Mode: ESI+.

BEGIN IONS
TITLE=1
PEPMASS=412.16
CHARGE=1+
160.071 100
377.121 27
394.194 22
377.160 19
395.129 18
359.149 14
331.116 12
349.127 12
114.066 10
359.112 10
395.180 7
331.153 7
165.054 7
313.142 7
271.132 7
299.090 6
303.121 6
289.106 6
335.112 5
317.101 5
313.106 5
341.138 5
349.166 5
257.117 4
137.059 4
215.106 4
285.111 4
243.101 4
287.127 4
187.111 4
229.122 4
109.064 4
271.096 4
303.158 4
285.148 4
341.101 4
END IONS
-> By mass alone: 114.066 C4H8N3O+. Observed at 252 s.

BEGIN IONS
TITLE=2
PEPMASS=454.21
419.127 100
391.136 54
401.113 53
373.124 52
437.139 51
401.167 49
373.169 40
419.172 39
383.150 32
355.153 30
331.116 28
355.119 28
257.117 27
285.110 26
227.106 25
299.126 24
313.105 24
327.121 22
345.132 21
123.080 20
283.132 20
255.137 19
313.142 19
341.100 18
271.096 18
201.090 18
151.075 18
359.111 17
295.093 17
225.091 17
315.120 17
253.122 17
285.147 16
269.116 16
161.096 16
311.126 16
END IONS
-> By mass alone: 151.075 C9H11O2+, 123.080 C8H11O+. Observed at 253 s.

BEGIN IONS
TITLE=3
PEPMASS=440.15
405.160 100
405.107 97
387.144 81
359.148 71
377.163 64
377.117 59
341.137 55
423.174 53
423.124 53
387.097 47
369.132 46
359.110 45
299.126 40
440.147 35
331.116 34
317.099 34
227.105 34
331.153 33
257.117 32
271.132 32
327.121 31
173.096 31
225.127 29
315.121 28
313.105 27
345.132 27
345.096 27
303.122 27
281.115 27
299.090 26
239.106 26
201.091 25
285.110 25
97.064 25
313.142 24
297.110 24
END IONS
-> By mass alone: 97.064 C6H9O+. Observed at 254 s.

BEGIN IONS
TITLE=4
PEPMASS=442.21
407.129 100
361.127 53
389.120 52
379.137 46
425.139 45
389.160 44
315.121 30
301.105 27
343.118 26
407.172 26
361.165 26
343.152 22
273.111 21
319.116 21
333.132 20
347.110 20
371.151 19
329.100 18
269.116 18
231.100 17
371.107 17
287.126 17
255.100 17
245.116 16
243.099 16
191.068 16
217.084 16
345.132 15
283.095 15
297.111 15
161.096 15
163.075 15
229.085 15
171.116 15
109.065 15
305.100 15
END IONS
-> Likely calcium adduct ion: CaC17H39N2O6Cl+. Estimated probability 0.57. Observed at 255 s.

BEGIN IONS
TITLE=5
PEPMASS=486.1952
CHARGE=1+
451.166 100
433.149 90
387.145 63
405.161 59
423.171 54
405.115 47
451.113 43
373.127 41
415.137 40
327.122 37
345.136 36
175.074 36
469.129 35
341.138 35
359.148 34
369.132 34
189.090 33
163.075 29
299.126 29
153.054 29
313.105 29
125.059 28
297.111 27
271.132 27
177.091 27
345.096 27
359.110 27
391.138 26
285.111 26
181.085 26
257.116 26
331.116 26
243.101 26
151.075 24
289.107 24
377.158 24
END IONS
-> By mass alone: 153.054 C8H9O3+, 125.059 C7H9O2+. Observed at 258 s.

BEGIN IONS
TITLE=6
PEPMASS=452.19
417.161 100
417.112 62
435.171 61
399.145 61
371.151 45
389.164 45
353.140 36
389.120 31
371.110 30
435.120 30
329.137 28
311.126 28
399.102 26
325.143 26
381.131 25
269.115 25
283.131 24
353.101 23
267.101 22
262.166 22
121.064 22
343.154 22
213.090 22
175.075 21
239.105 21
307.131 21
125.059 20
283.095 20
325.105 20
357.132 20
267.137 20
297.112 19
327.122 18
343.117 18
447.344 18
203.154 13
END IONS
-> By mass alone: 125.059 C7H9O2+, 121.064 C8H9O+. Observed at 265 s.

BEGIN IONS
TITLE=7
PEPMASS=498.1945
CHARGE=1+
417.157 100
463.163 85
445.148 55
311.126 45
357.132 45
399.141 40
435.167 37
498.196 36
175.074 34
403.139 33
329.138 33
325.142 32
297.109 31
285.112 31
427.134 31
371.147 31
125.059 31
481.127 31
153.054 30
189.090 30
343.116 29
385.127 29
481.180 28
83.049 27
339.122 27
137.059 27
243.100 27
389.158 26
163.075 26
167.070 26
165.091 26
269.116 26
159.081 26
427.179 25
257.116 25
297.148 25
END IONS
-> By mass alone: 153.054 C8H9O3+, 125.059 C7H9O2+, 83.049 C5H7O+. Observed at 265 s.

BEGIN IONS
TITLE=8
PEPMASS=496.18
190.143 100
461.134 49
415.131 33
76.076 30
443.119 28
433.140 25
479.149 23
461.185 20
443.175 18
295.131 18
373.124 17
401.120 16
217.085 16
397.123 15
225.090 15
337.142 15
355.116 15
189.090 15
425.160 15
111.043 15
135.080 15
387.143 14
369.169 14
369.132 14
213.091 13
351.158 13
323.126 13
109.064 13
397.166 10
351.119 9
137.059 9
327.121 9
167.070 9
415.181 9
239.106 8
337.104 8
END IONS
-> By mass alone: 167.070 C9H11O3+, 135.080 C9H11O+, 111.043 C6H7O2+, 109.064 C7H9O+, 76.076 C3H10NO+. Observed at 270 s.

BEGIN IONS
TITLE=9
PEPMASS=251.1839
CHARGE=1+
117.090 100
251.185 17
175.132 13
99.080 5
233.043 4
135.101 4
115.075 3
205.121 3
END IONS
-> By mass alone: 117.090 C6H13O2+. Observed at 272 s.

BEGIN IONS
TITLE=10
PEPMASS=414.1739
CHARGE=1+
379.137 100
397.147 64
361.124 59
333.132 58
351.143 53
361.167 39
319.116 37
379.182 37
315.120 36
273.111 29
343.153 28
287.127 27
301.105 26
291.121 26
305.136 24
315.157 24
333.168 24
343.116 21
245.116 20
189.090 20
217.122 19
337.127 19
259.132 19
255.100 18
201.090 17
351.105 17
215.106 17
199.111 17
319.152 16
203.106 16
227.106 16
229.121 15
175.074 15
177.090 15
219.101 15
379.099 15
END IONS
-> Unassigned. Observed at 273 s.

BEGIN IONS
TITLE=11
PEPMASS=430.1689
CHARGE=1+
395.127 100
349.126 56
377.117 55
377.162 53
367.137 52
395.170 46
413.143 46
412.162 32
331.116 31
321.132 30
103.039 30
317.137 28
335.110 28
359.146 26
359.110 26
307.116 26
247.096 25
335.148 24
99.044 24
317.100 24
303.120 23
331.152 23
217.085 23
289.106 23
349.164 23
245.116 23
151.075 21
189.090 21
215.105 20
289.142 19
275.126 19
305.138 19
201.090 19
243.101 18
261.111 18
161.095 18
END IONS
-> By mass alone: 103.039 C4H7O3+, 99.044 C5H7O2+. Observed at 273 s.

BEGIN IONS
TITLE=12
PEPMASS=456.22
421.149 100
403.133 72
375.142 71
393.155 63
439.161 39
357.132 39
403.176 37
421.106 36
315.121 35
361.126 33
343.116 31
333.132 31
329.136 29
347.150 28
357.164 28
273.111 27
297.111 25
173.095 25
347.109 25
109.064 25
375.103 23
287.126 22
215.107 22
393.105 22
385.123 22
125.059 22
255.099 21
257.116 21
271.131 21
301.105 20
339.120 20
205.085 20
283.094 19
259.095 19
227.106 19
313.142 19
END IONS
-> By mass alone: 125.059 C7H9O2+, 109.064 C7H9O+. Observed at 274 s.

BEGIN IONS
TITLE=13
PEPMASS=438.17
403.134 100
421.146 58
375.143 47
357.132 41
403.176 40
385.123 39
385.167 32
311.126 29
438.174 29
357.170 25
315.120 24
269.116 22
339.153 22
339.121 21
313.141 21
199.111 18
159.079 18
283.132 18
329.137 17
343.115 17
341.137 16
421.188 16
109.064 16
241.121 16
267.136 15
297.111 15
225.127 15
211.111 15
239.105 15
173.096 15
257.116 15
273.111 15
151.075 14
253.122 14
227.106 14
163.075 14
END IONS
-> By mass alone: 109.064 C7H9O+. Observed at 275 s.

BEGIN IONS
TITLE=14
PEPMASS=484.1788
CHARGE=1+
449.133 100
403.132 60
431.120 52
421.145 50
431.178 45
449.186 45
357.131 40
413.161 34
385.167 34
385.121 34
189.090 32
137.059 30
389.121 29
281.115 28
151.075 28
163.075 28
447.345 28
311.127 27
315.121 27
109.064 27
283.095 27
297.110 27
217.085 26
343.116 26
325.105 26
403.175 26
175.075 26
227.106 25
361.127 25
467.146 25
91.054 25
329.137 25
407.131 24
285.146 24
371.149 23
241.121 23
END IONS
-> By mass alone: 151.075 C9H11O2+, 109.064 C7H9O+, 91.054 C7H7+. Possible markers: 91.054 (benzyl or tropylium). Observed at 277 s.

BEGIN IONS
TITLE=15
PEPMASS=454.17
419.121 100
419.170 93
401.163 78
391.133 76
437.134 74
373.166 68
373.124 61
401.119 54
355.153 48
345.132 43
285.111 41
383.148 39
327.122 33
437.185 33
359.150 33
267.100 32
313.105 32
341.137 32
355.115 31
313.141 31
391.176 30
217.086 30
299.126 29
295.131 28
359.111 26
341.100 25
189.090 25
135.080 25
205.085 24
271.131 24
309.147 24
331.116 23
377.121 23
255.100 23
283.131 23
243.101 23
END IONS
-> By mass alone: 135.080 C9H11O+. Observed at 278 s.

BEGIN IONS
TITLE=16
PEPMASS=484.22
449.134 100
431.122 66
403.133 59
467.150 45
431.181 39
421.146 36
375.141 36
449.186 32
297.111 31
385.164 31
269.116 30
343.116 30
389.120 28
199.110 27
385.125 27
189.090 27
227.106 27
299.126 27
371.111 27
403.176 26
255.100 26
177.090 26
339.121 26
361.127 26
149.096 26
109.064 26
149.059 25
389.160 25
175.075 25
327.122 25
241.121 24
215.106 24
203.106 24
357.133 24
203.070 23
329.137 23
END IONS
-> By mass alone: 149.096 C10H13O+, 109.064 C7H9O+. Observed at 278 s.

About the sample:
Source given for the study: environmental samples
Acquired on: Q Exactive
Preparation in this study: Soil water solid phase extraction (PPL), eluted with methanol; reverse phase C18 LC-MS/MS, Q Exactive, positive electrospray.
Study design: Non-targeted LC-MS/MS of dissolved organic matter extracted from Amazon rain-forest soil water. Samples appear to be taken at several sites, replicate plots and depths or times, alongside blanks and QC runs.
Setting: Amazon rain-forest soil
Material: soil dissolved organic matter
Method: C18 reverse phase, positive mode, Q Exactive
Extract: solid phase extraction (PPL), methanol
Title: Soil DOM
